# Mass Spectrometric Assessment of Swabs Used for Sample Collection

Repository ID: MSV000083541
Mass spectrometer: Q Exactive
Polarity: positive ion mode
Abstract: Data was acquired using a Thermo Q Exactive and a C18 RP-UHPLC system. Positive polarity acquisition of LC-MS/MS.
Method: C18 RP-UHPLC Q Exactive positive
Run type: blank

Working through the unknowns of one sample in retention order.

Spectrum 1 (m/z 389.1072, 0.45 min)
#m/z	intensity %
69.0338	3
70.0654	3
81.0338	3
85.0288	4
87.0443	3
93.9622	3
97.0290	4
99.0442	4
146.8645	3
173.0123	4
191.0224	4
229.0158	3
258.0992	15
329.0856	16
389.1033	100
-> Low-mass fragments fit 99.0442 C5H7O2+, 97.0290 C5H5O2+, 87.0443 C4H7O2+, 85.0288 C4H5O2+, 81.0338 C5H5O+, 70.0654 C4H8N+, 69.0338 C4H5O+. Possible markers: 70.0654 (proline immonium).

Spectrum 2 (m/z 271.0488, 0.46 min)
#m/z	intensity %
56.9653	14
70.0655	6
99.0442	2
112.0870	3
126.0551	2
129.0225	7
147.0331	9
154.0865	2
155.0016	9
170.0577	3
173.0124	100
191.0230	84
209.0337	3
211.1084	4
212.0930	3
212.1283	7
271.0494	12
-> Formula candidates: C9H11N4O4S+ 0.15. Low-mass fragments fit 70.0655 C4H8N+.

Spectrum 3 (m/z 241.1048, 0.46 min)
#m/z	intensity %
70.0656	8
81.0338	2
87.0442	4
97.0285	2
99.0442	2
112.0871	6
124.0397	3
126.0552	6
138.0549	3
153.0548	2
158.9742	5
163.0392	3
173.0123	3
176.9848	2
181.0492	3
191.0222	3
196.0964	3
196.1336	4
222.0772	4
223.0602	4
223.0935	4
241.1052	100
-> Formula candidates: C8H13N6O3+ 0.20. Low-mass fragments fit 112.0871 C5H10N3+, 99.0442 C5H7O2+, 87.0442 C4H7O2+, 70.0656 C4H8N+. Possible markers: 70.0656 (proline immonium).
